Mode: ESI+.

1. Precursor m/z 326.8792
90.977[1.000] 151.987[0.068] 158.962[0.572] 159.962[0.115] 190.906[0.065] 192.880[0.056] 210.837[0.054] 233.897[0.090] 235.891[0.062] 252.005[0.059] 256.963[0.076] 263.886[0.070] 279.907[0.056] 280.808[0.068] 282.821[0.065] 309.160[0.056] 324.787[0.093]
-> Reads as salt cluster ion (C2H4O4Cl2F3Na3K+). A better scan would help confirm this. (p = 0.88). Retention 9.1 min.

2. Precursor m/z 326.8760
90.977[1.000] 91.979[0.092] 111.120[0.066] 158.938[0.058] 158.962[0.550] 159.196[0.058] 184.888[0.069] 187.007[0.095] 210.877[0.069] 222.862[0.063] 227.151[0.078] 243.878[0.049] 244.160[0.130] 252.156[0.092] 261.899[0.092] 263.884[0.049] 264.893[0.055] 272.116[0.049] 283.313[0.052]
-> Reads as salt cluster ion (C2H6O6Cl2Na4K+). (p = 0.96). Retention 9.2 min.

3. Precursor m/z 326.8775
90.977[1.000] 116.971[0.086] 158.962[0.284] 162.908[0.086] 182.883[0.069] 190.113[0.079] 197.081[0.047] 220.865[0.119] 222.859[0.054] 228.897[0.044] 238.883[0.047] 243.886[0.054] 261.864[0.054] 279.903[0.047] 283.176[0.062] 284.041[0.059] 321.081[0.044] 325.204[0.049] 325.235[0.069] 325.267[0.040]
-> Reads as salt cluster ion (C2H6O6Cl2Na4K+). A better scan would help confirm this. (p = 0.94). Retention 9.2 min.

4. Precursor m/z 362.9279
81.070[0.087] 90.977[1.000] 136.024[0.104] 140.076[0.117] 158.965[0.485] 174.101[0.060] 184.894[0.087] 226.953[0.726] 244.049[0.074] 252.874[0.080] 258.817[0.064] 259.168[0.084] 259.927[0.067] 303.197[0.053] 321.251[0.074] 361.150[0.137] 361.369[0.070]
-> Reads as inorganic or metal-containing ion. (p = 0.80). Retention 9.2 min.

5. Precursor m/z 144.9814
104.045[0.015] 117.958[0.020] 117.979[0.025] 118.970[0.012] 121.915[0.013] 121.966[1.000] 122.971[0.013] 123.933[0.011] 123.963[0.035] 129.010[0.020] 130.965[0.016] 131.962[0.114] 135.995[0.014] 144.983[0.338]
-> Reads as inorganic or metal-containing ion. (p = 0.80). Retention 9.3 min.

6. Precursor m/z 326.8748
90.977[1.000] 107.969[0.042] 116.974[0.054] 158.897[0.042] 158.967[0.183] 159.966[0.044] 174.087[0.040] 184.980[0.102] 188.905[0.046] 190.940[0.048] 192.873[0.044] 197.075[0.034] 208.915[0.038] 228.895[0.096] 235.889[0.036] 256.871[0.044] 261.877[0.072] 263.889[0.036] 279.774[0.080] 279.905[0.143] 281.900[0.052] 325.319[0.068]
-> Reads as salt cluster ion (C2H4O4Cl2F3Na3K+). A better scan would help confirm this. (p = 0.93). Retention 9.3 min.

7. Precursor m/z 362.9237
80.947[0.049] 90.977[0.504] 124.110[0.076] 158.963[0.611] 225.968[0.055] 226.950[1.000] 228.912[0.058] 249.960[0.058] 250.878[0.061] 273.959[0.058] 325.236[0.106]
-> Reads as inorganic or metal-containing ion. (p = 0.80). Retention 9.3 min.

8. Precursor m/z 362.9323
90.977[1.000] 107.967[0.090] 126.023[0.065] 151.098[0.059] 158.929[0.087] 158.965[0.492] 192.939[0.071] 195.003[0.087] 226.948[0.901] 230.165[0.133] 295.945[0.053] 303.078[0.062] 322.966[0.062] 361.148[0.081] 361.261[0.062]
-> Reads as salt cluster ion (C2H9O10SNa6+). (p = 0.97). Retention 9.4 min.

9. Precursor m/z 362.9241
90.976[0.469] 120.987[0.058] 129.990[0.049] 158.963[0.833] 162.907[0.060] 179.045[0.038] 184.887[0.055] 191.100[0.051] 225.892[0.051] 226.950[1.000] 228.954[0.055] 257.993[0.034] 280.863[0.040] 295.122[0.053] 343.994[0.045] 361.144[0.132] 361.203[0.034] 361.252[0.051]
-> Reads as inorganic or metal-containing ion. (p = 0.80). Retention 9.4 min.

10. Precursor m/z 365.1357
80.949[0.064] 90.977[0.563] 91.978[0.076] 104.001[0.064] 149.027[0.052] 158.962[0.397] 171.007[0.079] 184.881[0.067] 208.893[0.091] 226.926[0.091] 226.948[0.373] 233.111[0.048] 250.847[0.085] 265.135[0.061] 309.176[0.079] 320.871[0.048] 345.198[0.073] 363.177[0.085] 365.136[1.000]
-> Ion formula probably C20H22NaO5+. A better scan would help confirm this. Some main peaks are unassigned, so the spectrum may be mixed. Retention 9.5 min.

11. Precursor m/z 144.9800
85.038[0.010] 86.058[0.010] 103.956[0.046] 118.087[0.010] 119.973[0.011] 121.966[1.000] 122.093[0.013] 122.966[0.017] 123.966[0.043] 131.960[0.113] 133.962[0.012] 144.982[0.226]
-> Reads as inorganic or metal-containing ion. (p = 0.80). Retention 9.5 min.

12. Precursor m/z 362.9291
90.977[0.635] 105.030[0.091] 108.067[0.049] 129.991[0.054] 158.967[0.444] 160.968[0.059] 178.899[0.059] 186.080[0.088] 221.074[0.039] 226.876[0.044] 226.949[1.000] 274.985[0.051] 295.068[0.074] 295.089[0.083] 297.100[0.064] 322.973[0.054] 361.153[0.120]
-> Reads as inorganic or metal-containing ion. (p = 0.80). Retention 9.5 min.

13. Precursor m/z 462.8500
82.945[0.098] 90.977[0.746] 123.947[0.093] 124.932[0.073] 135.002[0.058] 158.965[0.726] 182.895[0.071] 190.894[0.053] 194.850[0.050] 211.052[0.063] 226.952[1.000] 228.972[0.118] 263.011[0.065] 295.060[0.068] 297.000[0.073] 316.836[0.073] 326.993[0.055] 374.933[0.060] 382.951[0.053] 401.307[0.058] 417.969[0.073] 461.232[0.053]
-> Reads as salt cluster ion (C4H8O10Cl2Na6K+). A better scan would help confirm this. (p = 0.82). Retention 9.5 min.

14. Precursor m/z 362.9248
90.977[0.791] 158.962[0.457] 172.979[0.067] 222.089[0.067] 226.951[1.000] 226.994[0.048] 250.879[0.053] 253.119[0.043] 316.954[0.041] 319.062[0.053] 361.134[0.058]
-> Reads as inorganic or metal-containing ion. (p = 0.80). Retention 9.5 min.

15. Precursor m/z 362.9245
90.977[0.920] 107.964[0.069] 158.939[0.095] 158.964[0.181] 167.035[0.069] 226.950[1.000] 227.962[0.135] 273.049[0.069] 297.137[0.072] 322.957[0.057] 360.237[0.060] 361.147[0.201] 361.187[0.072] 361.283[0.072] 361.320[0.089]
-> Reads as inorganic or metal-containing ion. (p = 0.80). Retention 9.5 min.

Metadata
Organism or sample type: Homo sapiens
Acquired on: impact
Preparation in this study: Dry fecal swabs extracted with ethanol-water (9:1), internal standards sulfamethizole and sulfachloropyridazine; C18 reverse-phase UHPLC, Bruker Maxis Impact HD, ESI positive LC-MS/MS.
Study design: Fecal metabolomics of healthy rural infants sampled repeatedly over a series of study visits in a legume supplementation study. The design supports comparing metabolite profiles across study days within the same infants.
Clinical group: healthy
Extract: ethanol-water (9:1)
Method: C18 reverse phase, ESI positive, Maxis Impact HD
Time: day 6
Material: feces
Study: Malawi Legume Study
